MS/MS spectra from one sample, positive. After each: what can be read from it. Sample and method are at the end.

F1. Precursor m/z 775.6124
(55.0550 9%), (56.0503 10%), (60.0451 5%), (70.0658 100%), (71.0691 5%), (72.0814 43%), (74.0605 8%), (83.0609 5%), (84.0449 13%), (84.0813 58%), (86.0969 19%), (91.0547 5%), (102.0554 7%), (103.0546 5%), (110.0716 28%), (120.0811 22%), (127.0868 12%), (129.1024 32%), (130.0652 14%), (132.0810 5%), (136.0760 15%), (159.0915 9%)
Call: Fragments with one fitting formula: 159.0915 C10H11N2+, 136.0760 C8H10NO+, 130.0652 C9H8N+, 127.0868 C6H11N2O+, 120.0811 C8H10N+, 110.0716 C5H8N3+, 102.0554 C4H8NO2+, 91.0547 C7H7+, 86.0969 C5H12N+, 84.0813 C5H10N+, 84.0449 C4H6NO+, 74.0605 C3H8NO+, 72.0814 C4H10N+, 70.0658 C4H8N+, 60.0451 C2H6NO+, 56.0503 C3H6N+, 55.0550 C4H7+. Often a marker: 120.0811 (phenylalanine immonium), 110.0716 (histidine immonium), 86.0969 (leucine or isoleucine immonium); isomers are possible. Observed at 272 s.

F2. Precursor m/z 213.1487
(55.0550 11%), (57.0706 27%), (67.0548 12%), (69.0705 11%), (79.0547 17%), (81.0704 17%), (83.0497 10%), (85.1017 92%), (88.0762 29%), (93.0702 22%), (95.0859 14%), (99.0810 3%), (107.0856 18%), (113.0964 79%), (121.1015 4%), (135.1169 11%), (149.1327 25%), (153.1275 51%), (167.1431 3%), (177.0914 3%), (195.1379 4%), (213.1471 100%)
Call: Mass differences fit C2H4O2 to 153.1275, CH2O2 + H2O to 149.1327. Fragments with one fitting formula: 149.1327 C11H17+, 135.1169 C10H15+, 113.0964 C7H13O+, 107.0856 C8H11+, 95.0859 C7H11+, 93.0702 C7H9+, 85.1017 C6H13+, 83.0497 C5H7O+, 81.0704 C6H9+, 79.0547 C6H7+, 69.0705 C5H9+, 67.0548 C5H7+, 57.0706 C4H9+, 55.0550 C4H7+. Observed at 284 s.

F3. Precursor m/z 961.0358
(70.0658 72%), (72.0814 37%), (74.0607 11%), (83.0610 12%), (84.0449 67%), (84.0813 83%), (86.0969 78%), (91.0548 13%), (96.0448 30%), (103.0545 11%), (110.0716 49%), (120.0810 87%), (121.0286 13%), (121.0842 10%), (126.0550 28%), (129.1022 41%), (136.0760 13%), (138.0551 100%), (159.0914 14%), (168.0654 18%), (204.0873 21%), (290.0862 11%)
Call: Fragments with one fitting formula: 159.0914 C10H11N2+, 136.0760 C8H10NO+, 120.0810 C8H10N+, 110.0716 C5H8N3+, 103.0545 C8H7+, 96.0448 C5H6NO+, 91.0548 C7H7+, 86.0969 C5H12N+, 84.0813 C5H10N+, 84.0449 C4H6NO+, 83.0610 C4H7N2+, 74.0607 C3H8NO+, 72.0814 C4H10N+, 70.0658 C4H8N+. Often a marker: 120.0810 (phenylalanine immonium), 110.0716 (histidine immonium), 86.0969 (leucine or isoleucine immonium); isomers are possible. Observed at 310 s.

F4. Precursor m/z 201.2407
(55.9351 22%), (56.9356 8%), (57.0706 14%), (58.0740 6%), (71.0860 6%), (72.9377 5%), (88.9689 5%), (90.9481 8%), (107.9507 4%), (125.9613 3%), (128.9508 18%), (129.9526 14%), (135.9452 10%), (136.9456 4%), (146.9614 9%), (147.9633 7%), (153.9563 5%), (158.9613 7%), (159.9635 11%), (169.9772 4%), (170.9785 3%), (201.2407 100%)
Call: Ion formula C13H30N+; adduct and structure open. The selected precursor is its M+1 isotope peak. Observed at 324 s.

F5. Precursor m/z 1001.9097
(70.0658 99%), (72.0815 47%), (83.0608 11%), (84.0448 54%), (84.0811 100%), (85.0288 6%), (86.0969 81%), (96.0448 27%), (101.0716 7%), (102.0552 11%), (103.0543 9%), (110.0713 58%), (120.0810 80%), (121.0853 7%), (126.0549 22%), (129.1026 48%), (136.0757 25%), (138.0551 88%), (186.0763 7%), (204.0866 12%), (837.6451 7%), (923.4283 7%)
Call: Fragments with one fitting formula: 129.1026 C6H13N2O+, 120.0810 C8H10N+, 110.0713 C5H8N3+, 103.0543 C8H7+, 102.0552 C4H8NO2+, 101.0716 C4H9N2O+, 96.0448 C5H6NO+, 86.0969 C5H12N+, 85.0288 C4H5O2+, 84.0811 C5H10N+, 84.0448 C4H6NO+, 83.0608 C4H7N2+, 72.0815 C4H10N+, 70.0658 C4H8N+. Often a marker: 120.0810 (phenylalanine immonium), 110.0713 (histidine immonium), 84.0811 (lysine or pipecolate immonium); isomers are possible. Observed at 325 s.

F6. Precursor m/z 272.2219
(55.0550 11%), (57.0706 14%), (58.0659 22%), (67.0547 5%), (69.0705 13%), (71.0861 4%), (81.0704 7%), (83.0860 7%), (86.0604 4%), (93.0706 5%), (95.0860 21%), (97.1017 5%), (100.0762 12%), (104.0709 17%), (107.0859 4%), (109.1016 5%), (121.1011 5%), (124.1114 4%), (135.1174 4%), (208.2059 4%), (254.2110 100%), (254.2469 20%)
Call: C15H30NO3+; most likely C15H29NO3 as [M+H]+. No structure assigned. Observed at 335 s.

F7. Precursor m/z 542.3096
(67.0549 14%) "C5H7+", (79.0547 18%) "C6H7+", (81.0340 15%) "C5H5O+", (81.0704 14%) "C6H9+", (82.0656 28%) "C5H8N+", (95.0497 12%) "C6H7O+", (96.0449 17%) "C5H6NO+", (97.0288 15%) "C5H5O2+", (122.0602 11%) "C7H8NO+", (174.0761 12%) "C7H12NO4+", (264.2679 100%), (342.2780 26%), (360.2899 15%) "C23H38NO2+", (390.2991 18%), (408.3097 38%), (426.3218 19%), (440.2539 20%), (458.2657 47%), (470.2649 11%), (488.2768 16%), (506.2895 12%) "C24H45NO8P+", (524.2977 18%) "C24H47NO9P+"
Call: C24H49NO10P+; most likely C24H48NO10P as [M+H]+. No structure assigned. (p = 0.71). Observed at 347 s.

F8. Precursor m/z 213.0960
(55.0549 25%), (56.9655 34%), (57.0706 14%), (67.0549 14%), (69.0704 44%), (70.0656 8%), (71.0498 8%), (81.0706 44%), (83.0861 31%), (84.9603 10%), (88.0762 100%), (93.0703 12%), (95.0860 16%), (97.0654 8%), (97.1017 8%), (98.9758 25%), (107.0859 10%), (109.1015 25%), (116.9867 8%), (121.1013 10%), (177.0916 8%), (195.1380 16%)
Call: Fragments with one fitting formula: 121.1013 C9H13+, 109.1015 C8H13+, 107.0859 C8H11+, 97.1017 C7H13+, 97.0654 C6H9O+, 95.0860 C7H11+, 93.0703 C7H9+, 88.0762 C4H10NO+, 83.0861 C6H11+, 81.0706 C6H9+, 71.0498 C4H7O+, 69.0704 C5H9+, 67.0549 C5H7+, 57.0706 C4H9+, 55.0549 C4H7+. Observed at 351 s.

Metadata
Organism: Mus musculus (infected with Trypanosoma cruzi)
Mass spectrometer: Q Exactive
Treatment: benznidazole
Extract: methanol (100%)
Latitude and longitude as deposited: 35.19 N, 97.44 W
Material: blood plasma
Health: acute Chagas disease
Method: polar C18, positive mode, Q Exactive
Dataset: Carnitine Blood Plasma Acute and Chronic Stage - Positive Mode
